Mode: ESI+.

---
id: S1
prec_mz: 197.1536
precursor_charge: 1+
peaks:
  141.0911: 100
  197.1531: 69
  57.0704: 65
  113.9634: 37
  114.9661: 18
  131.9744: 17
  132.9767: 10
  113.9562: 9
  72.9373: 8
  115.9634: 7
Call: Composition C12H21O2+; not identified further. A better scan would help confirm this. Retention time: 5.7 min.
Annotated peaks: 57.0704 C4H9+ | 141.0911 C8H13O2+ | 197.1531 C12H21O2+ precursor

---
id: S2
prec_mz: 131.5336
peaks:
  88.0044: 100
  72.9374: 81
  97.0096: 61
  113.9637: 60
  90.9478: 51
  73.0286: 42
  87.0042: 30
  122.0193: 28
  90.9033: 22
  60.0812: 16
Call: Likely inorganic or metal-containing ion. A better scan would help confirm this. Retention time: 5.4 min.

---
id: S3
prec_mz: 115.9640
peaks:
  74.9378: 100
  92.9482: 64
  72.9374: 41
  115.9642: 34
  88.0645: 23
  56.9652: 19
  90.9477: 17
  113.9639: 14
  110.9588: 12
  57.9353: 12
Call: Likely inorganic or metal-containing ion. Retention time: 1.0 min.

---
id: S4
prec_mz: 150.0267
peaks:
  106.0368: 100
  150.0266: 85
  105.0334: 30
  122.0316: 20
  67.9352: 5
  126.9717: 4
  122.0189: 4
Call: Neutral losses: CO to 122.0316, CO2 to 106.0368. No confident formula. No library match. Retention time: 5.0 min.

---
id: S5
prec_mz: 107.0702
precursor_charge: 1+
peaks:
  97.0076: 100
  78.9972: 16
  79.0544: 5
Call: Ion C4H11O3+, likely [M+H]+ of C4H10O3; structure open. Much of the strong signal is not assigned to this ion. Retention time: 3.0 min.

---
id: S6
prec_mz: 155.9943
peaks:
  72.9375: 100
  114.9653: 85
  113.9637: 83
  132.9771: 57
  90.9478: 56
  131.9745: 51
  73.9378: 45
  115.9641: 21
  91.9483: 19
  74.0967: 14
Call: Likely inorganic or metal-containing ion. Retention time: 5.4 min.

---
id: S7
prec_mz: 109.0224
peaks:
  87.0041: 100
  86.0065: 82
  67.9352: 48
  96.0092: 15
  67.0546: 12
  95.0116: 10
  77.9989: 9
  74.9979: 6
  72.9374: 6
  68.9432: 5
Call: No confident formula. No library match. Retention time: 5.4 min.

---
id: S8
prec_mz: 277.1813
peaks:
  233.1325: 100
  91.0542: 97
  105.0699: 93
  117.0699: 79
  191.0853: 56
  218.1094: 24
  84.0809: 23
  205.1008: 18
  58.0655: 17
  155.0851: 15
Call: No confident formula. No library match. Retention time: 4.4 min.

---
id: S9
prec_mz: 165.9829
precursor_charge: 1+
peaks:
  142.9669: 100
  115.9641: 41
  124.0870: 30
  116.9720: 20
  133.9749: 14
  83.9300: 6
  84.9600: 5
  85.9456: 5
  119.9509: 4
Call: Likely inorganic or metal-containing ion. Retention time: 5.4 min.

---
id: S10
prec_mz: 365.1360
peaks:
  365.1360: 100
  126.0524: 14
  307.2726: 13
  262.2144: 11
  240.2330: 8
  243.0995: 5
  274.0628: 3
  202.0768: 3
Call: Composition C20H22NaO5+; not identified further. This ion alone may not settle the call. Retention time: 4.9 min.

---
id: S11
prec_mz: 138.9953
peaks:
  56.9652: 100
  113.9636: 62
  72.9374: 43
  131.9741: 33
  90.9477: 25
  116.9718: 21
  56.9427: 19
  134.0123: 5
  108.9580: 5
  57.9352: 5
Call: Likely inorganic or metal-containing ion. Retention time: 5.3 min.

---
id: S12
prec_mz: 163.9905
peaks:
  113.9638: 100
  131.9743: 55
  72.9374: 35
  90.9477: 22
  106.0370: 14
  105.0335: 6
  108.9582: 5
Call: Likely inorganic or metal-containing ion. Retention time: 5.6 min.

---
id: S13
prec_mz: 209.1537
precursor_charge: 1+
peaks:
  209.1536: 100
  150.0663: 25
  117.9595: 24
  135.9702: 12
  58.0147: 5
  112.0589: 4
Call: Composition C13H21O2+; not identified further. A better scan would help confirm this. Retention time: 5.7 min.

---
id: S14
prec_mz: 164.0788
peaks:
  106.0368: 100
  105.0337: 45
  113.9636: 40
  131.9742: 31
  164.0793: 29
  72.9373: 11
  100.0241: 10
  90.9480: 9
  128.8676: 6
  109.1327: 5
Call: Best ion formula, uncertain: C10H11O2+. What was isolated is the M+1 isotope of that ion. Retention time: 3.0 min.

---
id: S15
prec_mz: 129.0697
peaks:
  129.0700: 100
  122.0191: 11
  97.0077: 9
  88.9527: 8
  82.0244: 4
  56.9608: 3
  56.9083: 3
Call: Best ion formula, uncertain: C10H9+. Retention time: 4.4 min.

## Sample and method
Instrument: Q Exactive
Run type: blank
Method: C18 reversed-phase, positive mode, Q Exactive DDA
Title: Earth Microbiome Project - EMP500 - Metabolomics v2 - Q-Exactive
